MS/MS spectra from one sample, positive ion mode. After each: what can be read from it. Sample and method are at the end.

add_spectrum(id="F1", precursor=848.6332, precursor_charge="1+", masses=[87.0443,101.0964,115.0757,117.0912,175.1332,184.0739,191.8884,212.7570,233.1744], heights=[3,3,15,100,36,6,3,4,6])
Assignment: Likely CC(O)COC(C)COC(C)COC(C)COC(C)COC(C)COC(C)COC(C)COC(C)COC(C)COC(C)COC(C)COC(C)COC(C)CO (C42H86O15, [M+NH4]+). Likely class: Organooxygen compounds. It comes off at 309 s.
Fragment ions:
  115.0757 C6H11O2+
  117.0912 C6H13O2+
  175.1332 C9H19O3+
  233.1744 C12H25O4+
Ranked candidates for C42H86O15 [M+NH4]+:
  CC(O)COC(C)COC(C)COC(C)COC(C)COC(C)COC(C)COC(C)COC(C)COC(C)COC(C)COC(C)COC(C)COC(C)CO, p=0.77
  not listed, p=0.23

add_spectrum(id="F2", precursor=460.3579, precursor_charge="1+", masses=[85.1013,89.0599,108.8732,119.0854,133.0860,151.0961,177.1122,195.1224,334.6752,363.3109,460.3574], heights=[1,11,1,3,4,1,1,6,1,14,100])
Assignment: By mass alone: 119.0854 C9H11+, 89.0599 C4H9O2+, 85.1013 C6H13+. Possible markers: 89.0599 (polyethylene glycol unit). It comes off at 310 s.

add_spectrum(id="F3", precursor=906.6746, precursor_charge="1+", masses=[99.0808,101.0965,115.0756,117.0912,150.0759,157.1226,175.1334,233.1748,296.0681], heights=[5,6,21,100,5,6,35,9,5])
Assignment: Likely CC(O)COC(C)COC(C)COC(C)COC(C)COC(C)COC(C)COC(C)COC(C)COC(C)COC(C)COC(C)COC(C)COC(C)COC(C)CO (C45H92O16, [M+NH4]+). Likely class: Organooxygen compounds. It comes off at 316 s.
Fragment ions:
  99.0808 C6H11O+
  101.0965 C6H13O+
  115.0756 C6H11O2+
  117.0912 C6H13O2+
  150.0759 C5H12NO4+
  157.1226 C9H17O2+
  175.1334 C9H19O3+
  233.1748 C12H25O4+
Ranked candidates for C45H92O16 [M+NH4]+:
  CC(O)COC(C)COC(C)COC(C)COC(C)COC(C)COC(C)COC(C)COC(C)COC(C)COC(C)COC(C)COC(C)COC(C)COC(C)CO, p=0.77
  not listed, p=0.23

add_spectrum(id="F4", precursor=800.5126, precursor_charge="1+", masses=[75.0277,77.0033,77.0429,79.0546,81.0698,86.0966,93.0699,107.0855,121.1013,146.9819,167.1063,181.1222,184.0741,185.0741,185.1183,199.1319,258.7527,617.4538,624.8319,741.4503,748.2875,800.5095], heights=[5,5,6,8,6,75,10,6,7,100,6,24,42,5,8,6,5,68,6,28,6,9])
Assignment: By mass alone: 121.1013 C9H13+, 107.0855 C8H11+, 93.0699 C7H9+, 86.0966 C5H12N+, 81.0698 C6H9+, 79.0546 C6H7+. It comes off at 331 s.

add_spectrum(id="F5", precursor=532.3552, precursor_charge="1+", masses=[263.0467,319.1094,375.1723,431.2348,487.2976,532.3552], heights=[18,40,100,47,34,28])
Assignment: Precursor loses C2H7N to 487.2976. Formula candidates: C31H51NO4P+ (score 0.36, explains 100%). It comes off at 333 s.

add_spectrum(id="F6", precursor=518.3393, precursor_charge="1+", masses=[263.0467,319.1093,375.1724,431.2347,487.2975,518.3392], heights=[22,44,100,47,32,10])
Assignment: Precursor loses CH5N to 487.2975. Formula candidates: C30H49NO4P+ (score 0.31, explains 100%). It comes off at 333 s.

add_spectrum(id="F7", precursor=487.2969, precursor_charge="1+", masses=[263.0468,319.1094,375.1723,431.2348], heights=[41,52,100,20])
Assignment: Tentatively CC(C)(C)c1cc2c(c(C(C)(C)C)c1)OP(=O)(O)Oc1c(cc(C(C)(C)C)cc1C(C)(C)C)C2 (C29H43O4P, [M+H]+). Likely class: Organic phosphoric acids and derivatives. It comes off at 334 s.
Fragment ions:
  263.0468 C13H12O4P+
  319.1094 C17H20O4P+
  375.1723 C21H28O4P+
  431.2348 C25H36O4P+ loss of C4H8
Ranked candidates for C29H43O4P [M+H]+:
  CC(C)(C)c1cc2c(c(C(C)(C)C)c1)OP(=O)(O)Oc1c(cc(C(C)(C)C)cc1C(C)(C)C)C2, p=0.54
  CC(C)(C)c1ccc2c(C(C)(C)C)c1Cc1c(C(C)(C)C)ccc(c1C(C)(C)C)OP(=O)(O)O2, p=0.04
  COP1(=O)Oc2c(cc(C(C)(C)C)cc2C(C)(C)C)-c2cc(C(C)(C)C)cc(C(C)(C)C)c2O1, p=0.04
  CC(C)(C)c1cc2c(c(C(C)(C)C)c1)Cc1c(cc(C(C)(C)C)cc1C(C)(C)C)OP(=O)(O)O2, p=0.04
  not listed, p=0.34

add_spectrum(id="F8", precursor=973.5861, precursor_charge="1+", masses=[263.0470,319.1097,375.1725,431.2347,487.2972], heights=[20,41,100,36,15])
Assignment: Best ion formula, uncertain: C58H87O8P2+. It comes off at 334 s.
Fragment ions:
  263.0470 C13H12O4P+
  319.1097 C17H20O4P+
  375.1725 C21H28O4P+
Ranked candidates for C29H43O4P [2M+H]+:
  CC(C)(C)c1cc2c(c(C(C)(C)C)c1)OP(=O)(O)Oc1c(cc(C(C)(C)C)cc1C(C)(C)C)C2, p=0.30
  not listed, p=0.70

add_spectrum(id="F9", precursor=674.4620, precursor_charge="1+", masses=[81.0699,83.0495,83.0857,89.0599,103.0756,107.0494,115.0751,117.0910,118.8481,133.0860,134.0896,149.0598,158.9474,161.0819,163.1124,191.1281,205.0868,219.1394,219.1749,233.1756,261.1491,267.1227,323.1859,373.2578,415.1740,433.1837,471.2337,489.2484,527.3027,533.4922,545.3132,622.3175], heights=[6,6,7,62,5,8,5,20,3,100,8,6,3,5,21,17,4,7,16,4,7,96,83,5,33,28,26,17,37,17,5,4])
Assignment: Tentatively CC(C)(C)c1cc(CCC(=O)OCC(CO)(CO)COC(=O)CCc2cc(C(C)(C)C)c(O)c(C(C)(C)C)c2)cc(C(C)(C)C)c1O (C39H60O8, [M+NH4]+). It comes off at 337 s.
Fragment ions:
  81.0699 C6H9+
  83.0495 C5H7O+
  83.0857 C6H11+
  103.0756 C5H11O2+
  107.0494 C7H7O+
  115.0751 C6H11O2+
  117.0910 C6H13O2+
  149.0598 C9H9O2+
  161.0819 C7H13O4+
  163.1124 C11H15O+
  191.1281 C9H19O4+
  219.1394 C14H19O2+
  219.1749 C15H23O+
  233.1756 C12H25O4+
  261.1491 C16H21O3+
  267.1227 C14H19O5+
  323.1859 C18H27O5+
  373.2578 C20H37O6+
  489.2484 C27H37O8+
  545.3132 C31H45O8+
Ranked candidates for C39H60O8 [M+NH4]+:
  CC(C)(C)c1cc(CCC(=O)OCC(CO)(CO)COC(=O)CCc2cc(C(C)(C)C)c(O)c(C(C)(C)C)c2)cc(C(C)(C)C)c1O, p=0.56
  not listed, p=0.44

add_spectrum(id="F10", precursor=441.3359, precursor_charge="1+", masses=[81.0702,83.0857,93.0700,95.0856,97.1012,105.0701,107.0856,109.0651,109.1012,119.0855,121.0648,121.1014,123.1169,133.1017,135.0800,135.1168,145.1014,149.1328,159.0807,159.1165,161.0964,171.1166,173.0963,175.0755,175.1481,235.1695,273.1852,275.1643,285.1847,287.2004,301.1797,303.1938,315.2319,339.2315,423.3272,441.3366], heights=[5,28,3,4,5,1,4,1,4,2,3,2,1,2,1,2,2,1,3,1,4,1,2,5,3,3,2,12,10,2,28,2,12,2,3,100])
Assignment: Best ion formula, uncertain: C27H46NaO3+. This scan alone may not settle the call. It comes off at 337 s.
Fragment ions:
  81.0702 C6H9+
  83.0857 C6H11+
  93.0700 C7H9+
  95.0856 C7H11+
  97.1012 C7H13+
  105.0701 C8H9+
  107.0856 C8H11+
  109.0651 C7H9O+
  109.1012 C8H13+
  119.0855 C9H11+
  121.0648 C8H9O+
  121.1014 C9H13+
  123.1169 C9H15+
  133.1017 C10H13+
  135.0800 C9H11O+
  135.1168 C10H15+
  145.1014 C11H13+
  149.1328 C11H17+
  159.0807 C11H11O+
  159.1165 C12H15+
  161.0964 C11H13O+
  171.1166 C13H15+
  173.0963 C12H13O+
  175.0755 C11H11O2+
  175.1481 C13H19+
  235.1695 C15H23O2+
  273.1852 C18H25O2+
  287.2004 C19H27O2+
  303.1938 C17H28NaO3+
  315.2319 C21H31O2+
  339.2315 C21H32NaO2+
  441.3366 precursor

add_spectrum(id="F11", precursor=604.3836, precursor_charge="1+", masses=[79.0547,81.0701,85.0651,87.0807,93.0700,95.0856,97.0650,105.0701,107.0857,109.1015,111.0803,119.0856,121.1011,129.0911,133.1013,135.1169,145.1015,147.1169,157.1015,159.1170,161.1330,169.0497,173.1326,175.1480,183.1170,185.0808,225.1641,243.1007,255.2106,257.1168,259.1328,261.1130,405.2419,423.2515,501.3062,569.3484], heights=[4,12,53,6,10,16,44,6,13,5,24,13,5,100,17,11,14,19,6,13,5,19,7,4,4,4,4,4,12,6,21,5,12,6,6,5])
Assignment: Tentatively Tetronomycin, C=C1OC(=O)C(C(=O)C(C)C2C(C)CCCC2C=C(CO)C2OC(C=CCC3CCC(C(C)OC)O3)CCC2C)=C1O (C34H50O8, [M+NH4]+). It comes off at 338 s.
Fragment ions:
  79.0547 C6H7+
  81.0701 C6H9+
  85.0651 C5H9O+
  87.0807 C5H11O+
  93.0700 C7H9+
  95.0856 C7H11+
  97.0650 C6H9O+
  105.0701 C8H9+
  107.0857 C8H11+
  109.1015 C8H13+
  111.0803 C7H11O+
  119.0856 C9H11+
  121.1011 C9H13+
  129.0911 C7H13O2+
  133.1013 C10H13+
  135.1169 C10H15+
  145.1015 C11H13+
  147.1169 C11H15+
  157.1015 C12H13+
  159.1170 C12H15+
  161.1330 C12H17+
  169.0497 C8H9O4+
  173.1326 C13H17+
  175.1480 C13H19+
  183.1170 C14H15+
  185.0808 C9H13O4+
  225.1641 C17H21+
  243.1007 C15H15O3+
  255.2106 C19H27+
  257.1168 C16H17O3+
  259.1328 C16H19O3+
  261.1130 C15H17O4+
  569.3484 C34H49O7+ loss of H2O + NH3
Ranked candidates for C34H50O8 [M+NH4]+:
  Tetronomycin, C=C1OC(=O)C(C(=O)C(C)C2C(C)CCCC2C=C(CO)C2OC(C=CCC3CCC(C(C)OC)O3)CCC2C)=C1O, p=0.64
  not listed, p=0.36

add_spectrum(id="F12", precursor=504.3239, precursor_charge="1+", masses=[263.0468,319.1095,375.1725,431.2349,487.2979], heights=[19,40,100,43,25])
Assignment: Tentatively CC(C)(C)c1cc2c(c(C(C)(C)C)c1)OP(=O)(O)Oc1c(cc(C(C)(C)C)cc1C(C)(C)C)C2 (C29H43O4P, [M+NH4]+). It comes off at 339 s.
Fragment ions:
  263.0468 C13H12O4P+
  319.1095 C17H20O4P+
  375.1725 C21H28O4P+
  431.2349 C25H36O4P+ loss of C4H11N
  487.2979 C29H44O4P+ loss of NH3
Ranked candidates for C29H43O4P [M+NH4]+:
  CC(C)(C)c1cc2c(c(C(C)(C)C)c1)OP(=O)(O)Oc1c(cc(C(C)(C)C)cc1C(C)(C)C)C2, p=0.63
  not listed, p=0.37

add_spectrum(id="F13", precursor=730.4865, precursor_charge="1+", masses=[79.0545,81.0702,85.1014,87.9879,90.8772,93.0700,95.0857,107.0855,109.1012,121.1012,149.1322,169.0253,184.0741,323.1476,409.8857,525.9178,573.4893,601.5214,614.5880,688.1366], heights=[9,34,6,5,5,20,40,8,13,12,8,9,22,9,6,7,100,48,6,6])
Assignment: Ion C42H68NO9+, likely [M+NH4]+ of C42H64O9; structure open. This scan alone may not settle the call. It comes off at 344 s.
Fragment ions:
  79.0545 C6H7+
  81.0702 C6H9+
  85.1014 C6H13+
  93.0700 C7H9+
  95.0857 C7H11+
  107.0855 C8H11+
  109.1012 C8H13+
  121.1012 C9H13+
  149.1322 C11H17+
  184.0741 C9H12O4+•
  323.1476 C17H23O6+
  573.4893 C37H65O4+
Ranked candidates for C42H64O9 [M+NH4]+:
  CCC(=O)OCC(CO)(COC(=O)CCc1cc(C(C)(C)C)c(O)c(C(C)(C)C)c1)COC(=O)CCc1cc(C(C)(C)C)c(O)c(C(C)(C)C)c1 (in silico), p=0.08
  CC(C)(C)c1cc(CCC(=O)OCC(CO)(COCC2CO2)COC(=O)CCc2cc(C(C)(C)C)c(O)c(C(C)(C)C)c2)cc(C(C)(C)C)c1O (in silico), p=0.06
  not listed, p=0.86

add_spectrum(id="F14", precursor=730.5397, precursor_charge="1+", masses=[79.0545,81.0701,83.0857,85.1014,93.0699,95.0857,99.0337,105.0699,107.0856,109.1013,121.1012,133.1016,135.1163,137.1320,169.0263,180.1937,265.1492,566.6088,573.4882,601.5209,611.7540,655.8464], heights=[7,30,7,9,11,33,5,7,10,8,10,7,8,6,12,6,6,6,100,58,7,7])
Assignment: Best ion formula, uncertain: C40H77NO8P+. It comes off at 352 s.
Fragment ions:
  79.0545 C6H7+
  81.0701 C6H9+
  83.0857 C6H11+
  85.1014 C6H13+
  93.0699 C7H9+
  95.0857 C7H11+
  105.0699 C8H9+
  107.0856 C8H11+
  109.1013 C8H13+
  121.1012 C9H13+
  133.1016 C10H13+
  135.1163 C10H15+
  137.1320 C10H17+
  169.0263 C4H10O5P+
  573.4882 C37H65O4+
  601.5209 C39H69O4+

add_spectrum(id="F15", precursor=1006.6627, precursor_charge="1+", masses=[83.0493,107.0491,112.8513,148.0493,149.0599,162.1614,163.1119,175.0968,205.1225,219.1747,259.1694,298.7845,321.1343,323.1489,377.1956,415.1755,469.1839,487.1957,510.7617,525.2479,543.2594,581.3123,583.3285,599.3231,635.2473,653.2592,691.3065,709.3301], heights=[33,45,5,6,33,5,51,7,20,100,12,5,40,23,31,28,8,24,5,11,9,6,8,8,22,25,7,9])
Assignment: Best ion formula, uncertain: C59H92NO12+. It comes off at 355 s.
Fragment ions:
  83.0493 C5H7O+
  107.0491 C7H7O+
  149.0599 C9H9O2+
  163.1119 C11H15O+
  175.0968 C8H15O4+
  205.1225 C13H17O2+
  219.1747 C15H23O+
  259.1694 C17H23O2+
  321.1343 C17H21O6+
  323.1489 C17H23O6+
  377.1956 C21H29O6+
  415.1755 C23H27O7+
  487.1957 C26H31O9+
  581.3123 C34H45O8+
  583.3285 C34H47O8+
  599.3231 C34H47O9+
  653.2592 C35H41O12+

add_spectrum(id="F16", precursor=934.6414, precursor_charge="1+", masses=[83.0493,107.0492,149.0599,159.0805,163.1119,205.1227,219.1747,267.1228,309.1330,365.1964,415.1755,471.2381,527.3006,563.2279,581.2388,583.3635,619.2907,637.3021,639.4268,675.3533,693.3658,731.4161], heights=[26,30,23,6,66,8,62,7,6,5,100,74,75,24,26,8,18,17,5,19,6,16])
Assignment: Likely CC(C)(C)c1cc(CCC(=O)OCC(CO)(COC(=O)CCc2cc(C(C)(C)C)c(O)c(C(C)(C)C)c2)COC(=O)CCc2cc(C(C)(C)C)c(O)c(C(C)(C)C)c2)cc(C(C)(C)C)c1O (C56H84O10, [M+NH4]+). Likely class: Benzene and substituted derivatives. It comes off at 357 s.
Fragment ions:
  83.0493 C5H7O+
  107.0492 C7H7O+ hydroxybenzyl
  149.0599 C9H9O2+
  159.0805 C11H11O+
  163.1119 C11H15O+
  205.1227 C13H17O2+
  219.1747 C15H23O+ (piece *Cc1cc(C(C)(C)C)c(O)c(C(C)(C)C)c1)
  267.1228 C14H19O5+
  309.1330 C16H21O6+
  365.1964 C20H29O6+
  415.1755 C23H27O7+
  471.2381 C27H35O7+
  527.3006 C31H43O7+
  581.2388 C32H37O10+
  583.3635 C35H51O7+
  637.3021 C36H45O10+
  639.4268 C39H59O7+
  693.3658 C40H53O10+
Ranked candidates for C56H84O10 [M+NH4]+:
  CC(C)(C)c1cc(CCC(=O)OCC(CO)(COC(=O)CCc2cc(C(C)(C)C)c(O)c(C(C)(C)C)c2)COC(=O)CCc2cc(C(C)(C)C)c(O)c(C(C)(C)C)c2)cc(C(C)(C)C)c1O, p=0.75
  not listed, p=0.25

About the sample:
Species: Cucumis melo
Mass spectrometer: Q Exactive
Treatment: Pseudomonas 1606
Material: root
Study: bacterized plants
Accession: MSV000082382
